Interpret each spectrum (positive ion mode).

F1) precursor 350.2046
strong (>30%): 86.0965 [C5H12N+] 157.1335 [C8H17N2O+]
medium (5-30%): 70.0654 [C4H8N+] 72.0810 [C4H10N+] 95.0855 [C7H11+] 120.0809 [C8H10N+] 143.0943 158.1372 166.0862 [C9H12NO2+] 185.1288 [C9H17N2O2+] 191.1188 [C11H15N2O+] 202.1077 [C9H16NO4+] 269.1892 287.1999
Identity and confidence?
Likely formula C18H27N3O4 ([M+H]+, ion C18H28N3O4+). Likely class: Polypeptides. tR 2.6 min.
Possible structures for C18H27N3O4 [M+H]+ (probability): 0.08 Ala-Ile-Phe, CCC(C)C(NC(=O)C(C)N)C(=O)NC(Cc1ccccc1)C(=O)O; 0.05 Leu-Ala-Phe, CC(C)CC(N)C(=O)NC(C)C(=O)NC(Cc1ccccc1)C(=O)O; 0.87 something else

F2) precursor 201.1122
strong (>30%): 67.0545 [C5H7+] 109.1013 [C8H13+] 173.1173 [C9H17O3+]
medium (5-30%): 81.0708 [C6H9+] 86.0965 95.0865 [C7H11+] 110.1047 119.0857 [C9H11+] 137.0966 [C9H13O+] 155.1067 [C9H15O2+] 174.1233
weak (<5%): 83.0857 [C6H11+]
Annotation?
[M+H]+ of C10H16O4; best candidate, uncertain: Camphoric acid, CC1(C(=O)O)CCC(C(=O)O)C1(C)C. tR 2.6 min.
Possible structures for C10H16O4 [M+H]+ (probability): 0.62 Camphoric acid, CC1(C(=O)O)CCC(C(=O)O)C1(C)C; 0.38 something else

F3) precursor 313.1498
strong (>30%): 120.0809 [C8H10N+] 234.1489 [C12H18N4O+•]
medium (5-30%): 70.0654 [C4H8N+] 86.0965 [C5H12N+] 119.0857 [C9H11+] 121.0844 142.1228 [C8H16NO+] 204.1385 [C11H16N4+•] 209.1326 216.1383 [C12H16N4+•] 232.1331 235.1514 249.1636 252.1504
Best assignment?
Best ion formula, uncertain: C13H21N4O5+. The call may need more than this one scan. tR 2.6 min.

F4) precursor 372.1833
strong (>30%): 86.0965 [C5H12N+] 126.0220 [C2H8NO3S+] 163.1116 [C11H15O+] 247.1689 [C16H23O2+] 372.1842 [precursor]
medium (5-30%): 70.0654 [C4H8N+] 72.0810 [C4H10N+] 121.0649 [C8H9O+] 145.1013 [C11H13+] 187.1482 [C14H19+] 219.1741 [C15H23O+] 229.1584 [C16H21O+] 248.1723 354.1731 [C18H28NO4S+]
Identity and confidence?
Likely formula C18H29NO5S ([M+H]+, ion C18H30NO5S+). tR 2.6 min.

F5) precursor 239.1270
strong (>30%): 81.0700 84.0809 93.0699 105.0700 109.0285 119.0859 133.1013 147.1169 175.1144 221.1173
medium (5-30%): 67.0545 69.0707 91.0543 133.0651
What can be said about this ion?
Neutral losses: H2O to 221.1173, C6H10O4 to 93.0699. Fragments with one fitting formula: 147.1169 C11H15+, 133.1013 C10H13+, 119.0859 C9H11+, 105.0700 C8H9+, 93.0699 C7H9+, 91.0543 C7H7+, 84.0809 C5H10N+, 81.0700 C6H9+, 69.0707 C5H9+, 67.0545 C5H7+. Commonly read as 91.0543 (benzyl or tropylium), 84.0809 (lysine or pipecolate immonium), though other structures fit. tR 2.6 min.

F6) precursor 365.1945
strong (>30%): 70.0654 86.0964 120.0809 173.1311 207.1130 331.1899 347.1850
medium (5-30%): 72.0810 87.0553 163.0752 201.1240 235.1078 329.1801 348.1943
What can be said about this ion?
Neutral losses: H2O to 347.1850. Fragments with one fitting formula: 120.0809 C8H10N+, 87.0553 C3H7N2O+, 86.0964 C5H12N+, 72.0810 C4H10N+, 70.0654 C4H8N+. Commonly read as 120.0809 (phenylalanine immonium), 86.0964 (leucine or isoleucine immonium), 70.0654 (proline immonium), though other structures fit. tR 2.6 min.

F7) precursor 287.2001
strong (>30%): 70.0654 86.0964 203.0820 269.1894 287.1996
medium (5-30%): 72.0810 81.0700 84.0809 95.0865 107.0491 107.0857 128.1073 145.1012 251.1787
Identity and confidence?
Neutral losses: H2O to 269.1894, 2 H2O to 251.1787. Fragments with one fitting formula: 145.1012 C11H13+, 107.0857 C8H11+, 95.0865 C7H11+, 86.0964 C5H12N+, 84.0809 C5H10N+, 81.0700 C6H9+, 72.0810 C4H10N+, 70.0654 C4H8N+. Commonly read as 86.0964 (leucine or isoleucine immonium), 84.0809 (lysine or pipecolate immonium), 70.0654 (proline immonium), though other structures fit. tR 2.6 min.

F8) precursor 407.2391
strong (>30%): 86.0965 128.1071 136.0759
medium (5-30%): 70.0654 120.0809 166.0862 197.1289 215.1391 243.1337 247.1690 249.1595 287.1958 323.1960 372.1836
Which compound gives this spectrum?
Ranked ion formulas (unconfirmed): C18H35N2O8+ (87% of fragment height). If right, neutral C18H34N2O8, [M+H]+. If C18H35N2O8+: fragments: 323.1960 C17H27N2O4+, 287.1958 C14H27N2O4+, 247.1690 C16H23O2+, 243.1337 C11H19N2O4+, 215.1391 C10H19N2O3+, 197.1289 C10H17N2O2+, 166.0862 C9H12NO2+, 136.0759 C8H10NO+, 128.1071 C7H14NO+, 120.0809 C8H10N+, 86.0965 C5H12N+, 70.0654 C4H8N+. tR 2.6 min.

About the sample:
Source: Mus musculus
Instrument: Q-Exactive
Preparation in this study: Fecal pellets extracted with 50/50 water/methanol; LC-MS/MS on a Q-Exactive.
Genotype: LDLR knockout
Dose: 8 weeks
Extract: 50/50 water/methanol
Latitude and longitude as deposited: 32.84 N, 117.26 W
Material: feces
Medium: high-fat diet
Treatment: intermittent hypoxia (IHH)
Time: collection 17
Cage: 2
Setting: In chamber
Study: Mouse Fecal Metabolites
